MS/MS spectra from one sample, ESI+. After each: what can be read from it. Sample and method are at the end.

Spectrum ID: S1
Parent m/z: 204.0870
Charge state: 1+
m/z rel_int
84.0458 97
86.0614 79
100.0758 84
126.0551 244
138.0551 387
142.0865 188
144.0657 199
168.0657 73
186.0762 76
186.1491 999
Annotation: Ion formula C8H14NO5+; adduct and structure open. Estimated probability 1.00. Elutes at 0.7 min.
Peaks:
- 100.0758 C5H10NO+
- 126.0551 C6H8NO2+
- 138.0551 C7H8NO2+
- 142.0865 C7H12NO2+
- 144.0657 C6H10NO3+
- 168.0657 C8H10NO3+
- 186.0762 C8H12NO4+

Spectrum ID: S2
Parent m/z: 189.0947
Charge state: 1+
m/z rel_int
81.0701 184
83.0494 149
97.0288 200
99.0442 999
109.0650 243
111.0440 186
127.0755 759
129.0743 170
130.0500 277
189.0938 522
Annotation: Best ion formula, uncertain: C9H17O2S+. Estimated probability 0.75. Elutes at 0.7 min.
Peaks:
- 81.0701 C6H9+
- 83.0494 C5H7O+
- 97.0288 C5H5O2+
- 99.0442 C5H7O2+
- 109.0650 C7H9O+
- 111.0440 C6H7O2+
- 127.0755 C7H11O2+
- 129.0743 C7H13S+
- 189.0938 C9H17O2S+ (precursor)

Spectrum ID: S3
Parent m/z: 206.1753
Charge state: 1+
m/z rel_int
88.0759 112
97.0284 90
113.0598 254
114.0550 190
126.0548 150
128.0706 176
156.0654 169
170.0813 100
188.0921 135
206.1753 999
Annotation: C10H24NO3+; most likely C10H23NO3 as [M+H]+. No structure assigned. Elutes at 0.9 min.

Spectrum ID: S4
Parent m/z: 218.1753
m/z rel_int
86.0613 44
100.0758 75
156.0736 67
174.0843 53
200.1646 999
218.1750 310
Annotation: Ion formula C11H24NO3+; adduct and structure open. This scan alone may not settle the call. Estimated probability 0.98. Elutes at 1.5 min.
Peaks:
- 100.0758 C5H10NO+
- 200.1646 C11H22NO2+
- 218.1750 C11H24NO3+ (precursor)

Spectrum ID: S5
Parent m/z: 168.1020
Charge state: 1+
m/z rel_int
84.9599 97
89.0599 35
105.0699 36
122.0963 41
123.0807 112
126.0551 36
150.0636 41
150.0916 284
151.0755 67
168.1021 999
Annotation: C9H14NO2+; most likely C9H13NO2 as [M+H]+. No structure assigned. Estimated probability 0.74. Elutes at 2.8 min.
Peaks:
- 105.0699 C8H9+
- 122.0963 C8H12N+
- 123.0807 C8H11O+
- 126.0551 C6H8NO2+
- 150.0916 C9H12NO+
- 151.0755 C9H11O2+
- 168.1021 C9H14NO2+ (precursor)

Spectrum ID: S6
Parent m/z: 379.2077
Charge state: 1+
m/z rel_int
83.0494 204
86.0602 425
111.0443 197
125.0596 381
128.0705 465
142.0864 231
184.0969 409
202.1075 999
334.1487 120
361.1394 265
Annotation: By mass alone: 142.0864 C7H12NO2+, 125.0596 C7H9O2+, 111.0443 C6H7O2+, 86.0602 C4H8NO+, 83.0494 C5H7O+. Formula candidates: C16H31N2O8+ (79% of fragment height). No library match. Elutes at 2.8 min.

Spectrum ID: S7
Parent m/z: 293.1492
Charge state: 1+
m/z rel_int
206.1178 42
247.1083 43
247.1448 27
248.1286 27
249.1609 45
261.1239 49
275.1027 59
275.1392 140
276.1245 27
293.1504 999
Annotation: Best ion formula, uncertain: C15H21N2O4+. Estimated probability 0.57. Elutes at 3.0 min.
Peaks:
- 206.1178 C12H16NO2+
- 247.1083 C13H15N2O3+
- 247.1448 C14H19N2O2+
- 248.1286 C14H18NO3+
- 249.1609 C14H21N2O2+
- 261.1239 C14H17N2O3+
- 275.1392 C15H19N2O3+
- 276.1245 C15H18NO4+
- 293.1504 C15H21N2O4+ (precursor)

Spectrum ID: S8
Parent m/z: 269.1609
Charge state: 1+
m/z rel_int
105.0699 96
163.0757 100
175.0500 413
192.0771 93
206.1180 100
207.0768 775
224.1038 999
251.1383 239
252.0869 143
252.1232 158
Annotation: Precursor loses C2H7N to 224.1038. By mass alone: 105.0699 C8H9+. No formula scored well. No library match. Elutes at 3.1 min.

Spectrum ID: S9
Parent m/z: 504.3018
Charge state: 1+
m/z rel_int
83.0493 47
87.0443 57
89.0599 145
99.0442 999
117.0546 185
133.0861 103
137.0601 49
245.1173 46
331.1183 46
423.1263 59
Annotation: C21H46NO12+; most likely C21H42O12 as [M+NH4]+. No structure assigned. Class: Carboxylic acids and derivatives. This scan alone may not settle the call. Estimated probability 0.87. Elutes at 4.5 min.
Peaks:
- 83.0493 C5H7O+
- 87.0443 C4H7O2+
- 89.0599 C4H9O2+
- 99.0442 C5H7O2+
- 117.0546 C5H9O3+
- 133.0861 C6H13O3+
- 137.0601 C8H9O2+
- 245.1173 C15H17O3+
Ranked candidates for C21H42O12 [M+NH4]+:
- O=C(O)CCOCCOCCOCCOCCOCCOCCOCCOCCOCCO: 21%
- O=C(CCOCCOCCOCCOCCOCCOCCOCCOCCO)OCCO (in silico): 6%
- other: 73%

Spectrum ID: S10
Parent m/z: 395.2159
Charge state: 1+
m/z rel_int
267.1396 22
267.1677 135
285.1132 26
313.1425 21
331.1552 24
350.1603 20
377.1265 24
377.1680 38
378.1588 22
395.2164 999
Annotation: [M+Na]+ of C18H32N2O6; a weak lead is O=C(O)CCCCC(=O)NCCCCCCNC(=O)CCCCC(=O)O or something close to it. Class: Carboxylic acids and derivatives. Another ion of the same compound would help confirm this. Estimated probability 0.50. Elutes at 4.5 min.
Peaks:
- 267.1677 C12H24N2NaO3+
- 395.2164 C18H32N2NaO6+ (precursor)

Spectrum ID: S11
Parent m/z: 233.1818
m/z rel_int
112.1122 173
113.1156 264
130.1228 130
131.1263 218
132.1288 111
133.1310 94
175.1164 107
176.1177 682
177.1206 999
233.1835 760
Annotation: No formula scored well. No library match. Elutes at 4.6 min.

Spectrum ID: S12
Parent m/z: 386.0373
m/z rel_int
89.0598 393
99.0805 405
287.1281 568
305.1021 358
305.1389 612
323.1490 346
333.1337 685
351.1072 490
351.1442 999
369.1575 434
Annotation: By mass alone: 99.0805 C6H11O+, 89.0598 C4H9O2+. Possible markers: 89.0598 (polyethylene glycol unit). No formula scored well. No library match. Elutes at 4.7 min.

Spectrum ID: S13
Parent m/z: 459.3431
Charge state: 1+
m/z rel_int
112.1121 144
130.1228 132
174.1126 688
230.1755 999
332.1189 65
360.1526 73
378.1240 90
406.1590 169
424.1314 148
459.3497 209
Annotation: [2M+H]+ of C12H23NO3, probably Icaridin, CCC(C)OC(=O)N1CCCCC1CCO. Class: Piperidines. Another ion of the same compound would help confirm this. Estimated probability 0.72. Elutes at 4.7 min.
Peaks:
- 112.1121 C7H14N+
- 130.1228 C7H16NO+ from *N1CCCCC1CCO
- 174.1126 C8H16NO3+ from *OC(=O)N1CCCCC1CCO
- 230.1755 C12H24NO3+

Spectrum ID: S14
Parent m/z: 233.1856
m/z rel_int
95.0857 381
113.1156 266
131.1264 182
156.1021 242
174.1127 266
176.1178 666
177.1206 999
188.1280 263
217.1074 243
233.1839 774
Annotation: Precursor loses C2H7N to 188.1280, C3H9N to 174.1127. By mass alone: 174.1127 C8H16NO3+. No formula scored well. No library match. Elutes at 4.7 min.

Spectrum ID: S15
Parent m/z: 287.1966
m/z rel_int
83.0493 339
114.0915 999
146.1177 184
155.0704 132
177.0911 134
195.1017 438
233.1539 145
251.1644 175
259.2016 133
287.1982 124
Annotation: Best ion formula, uncertain: C14H27N2O4+. Estimated probability 0.56. Elutes at 4.9 min.
Peaks:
- 83.0493 C5H7O+
- 114.0915 C6H12NO+
- 146.1177 C7H16NO2+
- 155.0704 C8H11O3+
- 177.0911 C11H13O2+
- 195.1017 C11H15O3+
- 259.2016 C13H27N2O3+
- 287.1982 C14H27N2O4+ (precursor)

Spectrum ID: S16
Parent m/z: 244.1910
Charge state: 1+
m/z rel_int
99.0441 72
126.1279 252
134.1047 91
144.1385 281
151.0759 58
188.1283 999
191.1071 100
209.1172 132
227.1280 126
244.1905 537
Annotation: C13H26NO3+; most likely C13H25NO3 as [M+H]+. No structure assigned. Estimated probability 0.80. Elutes at 5.1 min.
Peaks:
- 99.0441 C5H7O2+
- 126.1279 C8H16N+
- 144.1385 C8H18NO+
- 188.1283 C9H18NO3+
- 244.1905 C13H26NO3+ (precursor)

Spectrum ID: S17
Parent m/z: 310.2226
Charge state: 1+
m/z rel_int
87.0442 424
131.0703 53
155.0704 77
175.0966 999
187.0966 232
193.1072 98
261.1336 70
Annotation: C14H32NO6+; most likely C14H28O6 as [M+NH4]+. No structure assigned. Much of the strong signal is not assigned to this ion. Elutes at 5.4 min.

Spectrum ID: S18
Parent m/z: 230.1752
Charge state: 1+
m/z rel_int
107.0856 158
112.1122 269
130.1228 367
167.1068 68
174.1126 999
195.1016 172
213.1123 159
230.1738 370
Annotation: [M+H]+ of C12H23NO3, probably Icaridin, CCC(C)OC(=O)N1CCCCC1CCO. Class: Piperidines. Estimated probability 0.80. Elutes at 5.5 min.
Peaks:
- 107.0856 C8H11+
- 112.1122 C7H14N+
- 130.1228 C7H16NO+ from *N1CCCCC1CCO
- 167.1068 C10H15O2+
- 174.1126 C8H16NO3+ from *OC(=O)N1CCCCC1CCO
- 230.1738 C12H24NO3+ (precursor)
Ranked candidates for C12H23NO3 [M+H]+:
- Icaridin, CCC(C)OC(=O)N1CCCCC1CCO: 80%
- other: 20%

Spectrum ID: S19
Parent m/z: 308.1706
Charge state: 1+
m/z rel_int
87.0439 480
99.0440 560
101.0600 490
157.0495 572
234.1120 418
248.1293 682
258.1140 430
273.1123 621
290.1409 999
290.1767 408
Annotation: Ion formula C13H26NO7+; adduct and structure open. This scan alone may not settle the call. Elutes at 5.9 min.

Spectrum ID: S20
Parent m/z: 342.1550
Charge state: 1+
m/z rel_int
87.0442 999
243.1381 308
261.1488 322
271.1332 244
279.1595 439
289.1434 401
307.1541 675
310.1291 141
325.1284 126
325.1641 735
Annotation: C16H24NO7+; most likely C16H20O7 as [M+NH4]+. No structure assigned. Elutes at 6.0 min.

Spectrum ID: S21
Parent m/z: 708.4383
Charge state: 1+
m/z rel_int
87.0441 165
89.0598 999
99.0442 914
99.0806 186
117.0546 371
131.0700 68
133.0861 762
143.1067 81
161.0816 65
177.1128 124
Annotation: C31H66NO16+; most likely C31H62O16 as [M+NH4]+. No structure assigned. Estimated probability 0.88. Elutes at 6.0 min.
Peaks:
- 87.0441 C4H7O2+
- 89.0598 C4H9O2+
- 99.0442 C5H7O2+
- 99.0806 C6H11O+
- 117.0546 C5H9O3+
- 131.0700 C6H11O3+
- 133.0861 C6H13O3+
- 143.1067 C8H15O2+
- 161.0816 C7H13O4+
- 177.1128 C8H17O4+

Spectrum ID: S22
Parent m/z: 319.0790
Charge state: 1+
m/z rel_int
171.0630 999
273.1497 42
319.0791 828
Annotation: Best ion formula, uncertain: C14H16NaO7+. Estimated probability 0.57. Elutes at 6.0 min.
Peaks:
- 171.0630 C6H12NaO4+
- 319.0791 C14H16NaO7+ (precursor)

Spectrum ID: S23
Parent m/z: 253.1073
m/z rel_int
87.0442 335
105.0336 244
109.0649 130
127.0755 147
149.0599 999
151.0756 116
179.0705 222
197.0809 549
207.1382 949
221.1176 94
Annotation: Ion formula C13H17O5+; adduct and structure open. This scan alone may not settle the call. Estimated probability 0.95. Elutes at 8.0 min.
Peaks:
- 87.0442 C4H7O2+
- 105.0336 C7H5O+
- 109.0649 C7H9O+
- 127.0755 C7H11O2+
- 149.0599 C9H9O2+
- 151.0756 C9H11O2+
- 179.0705 C10H11O3+
- 197.0809 C10H13O4+

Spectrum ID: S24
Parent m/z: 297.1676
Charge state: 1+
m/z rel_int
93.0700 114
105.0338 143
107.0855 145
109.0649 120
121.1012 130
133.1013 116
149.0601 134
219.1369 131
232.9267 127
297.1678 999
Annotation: C14H26NaO5+; most likely C14H26O5 as [M+Na]+. No structure assigned. Another ion of the same compound would help confirm this. Estimated probability 0.81. Elutes at 8.2 min.
Peaks:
- 93.0700 C7H9+
- 105.0338 C7H5O+
- 107.0855 C8H11+
- 109.0649 C7H9O+
- 121.1012 C9H13+
- 133.1013 C10H13+
- 149.0601 C9H9O2+
- 297.1678 C14H26NaO5+ (precursor)

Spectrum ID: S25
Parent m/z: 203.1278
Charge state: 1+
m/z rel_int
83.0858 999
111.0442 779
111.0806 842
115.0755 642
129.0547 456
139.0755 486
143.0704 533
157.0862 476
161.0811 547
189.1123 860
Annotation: C10H19O4+; most likely C10H18O4 as [M+H]+. No structure assigned. Estimated probability 0.78. Elutes at 8.4 min.
Peaks:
- 83.0858 C6H11+
- 111.0442 C6H7O2+
- 111.0806 C7H11O+
- 115.0755 C6H11O2+
- 129.0547 C6H9O3+
- 139.0755 C8H11O2+
- 143.0704 C7H11O3+
- 157.0862 C8H13O3+
- 161.0811 C7H13O4+
- 189.1123 C9H17O4+

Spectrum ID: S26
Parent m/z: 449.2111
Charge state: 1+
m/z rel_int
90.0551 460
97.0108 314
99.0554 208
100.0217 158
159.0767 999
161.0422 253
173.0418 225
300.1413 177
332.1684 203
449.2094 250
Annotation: Formula candidates: C23H33N2O5S+ (97% of fragment height). If right, neutral C23H32N2O5S, [M+H]+. Under C23H33N2O5S+: peaks explained: 332.1684 C19H26NO2S+, 300.1413 C18H22NOS+, 173.0418 C11H9S+, 161.0422 C10H9S+, 159.0767 C6H11N2O3+, 100.0217 C4H6NS+, 99.0554 C4H7N2O+, 97.0108 C5H5S+, 90.0551 C3H8NO2+. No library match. Elutes at 9.0 min.

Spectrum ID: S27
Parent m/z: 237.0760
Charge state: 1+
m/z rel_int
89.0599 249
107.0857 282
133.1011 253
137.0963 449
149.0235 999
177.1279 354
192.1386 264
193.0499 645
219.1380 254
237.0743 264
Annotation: Best ion formula, uncertain: C12H13O5+. Estimated probability 0.87. Elutes at 9.2 min.
Peaks:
- 89.0599 C4H9O2+
- 107.0857 C8H11+
- 137.0963 C9H13O+
- 149.0235 C8H5O3+
- 193.0499 C10H9O4+
- 237.0743 C12H13O5+ (precursor)

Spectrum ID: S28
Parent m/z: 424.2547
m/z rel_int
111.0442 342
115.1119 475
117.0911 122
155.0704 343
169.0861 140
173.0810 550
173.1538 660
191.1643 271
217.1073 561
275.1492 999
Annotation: C19H38NO9+; most likely C19H34O9 as [M+NH4]+. No structure assigned. Estimated probability 0.81. Elutes at 9.4 min.
Peaks:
- 111.0442 C6H7O2+
- 115.1119 C7H15O+
- 117.0911 C6H13O2+
- 155.0704 C8H11O3+
- 169.0861 C9H13O3+
- 173.0810 C8H13O4+
- 173.1538 C10H21O2+
- 191.1643 C10H23O3+
- 217.1073 C10H17O5+
- 275.1492 C13H23O6+

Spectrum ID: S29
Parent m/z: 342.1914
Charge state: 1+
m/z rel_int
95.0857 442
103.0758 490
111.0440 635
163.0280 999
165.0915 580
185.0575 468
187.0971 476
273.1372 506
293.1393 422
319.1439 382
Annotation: Best ion formula, uncertain: C17H28NO6+. Estimated probability 0.57. Elutes at 9.6 min.
Peaks:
- 95.0857 C7H11+
- 103.0758 C5H11O2+
- 111.0440 C6H7O2+
- 165.0915 C10H13O2+
- 187.0971 C9H15O4+
- 273.1372 C16H19NO3+•
- 293.1393 C16H21O5+

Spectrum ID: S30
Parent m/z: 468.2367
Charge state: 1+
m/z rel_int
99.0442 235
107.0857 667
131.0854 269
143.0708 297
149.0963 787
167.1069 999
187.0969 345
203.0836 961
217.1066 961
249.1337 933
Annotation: Formula candidates: C20H39NO9P+ (100% of fragment height). Under C20H39NO9P+: assigned ions: 249.1337 C11H21O6+, 217.1066 C10H17O5+, 203.0836 C9H16O3P+, 187.0969 C9H15O4+, 167.1069 C10H15O2+, 149.0963 C10H13O+, 143.0708 C7H11O3+, 131.0854 C10H11+, 107.0857 C8H11+, 99.0442 C5H7O2+. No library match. Elutes at 9.7 min.

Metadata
Source given for the study: environmental samples
Instrument: Q Exactive
Setting: coral reef
Material: reef water dissolved organic matter
Data set: Moorea2021 Diel PearlJam Recharge
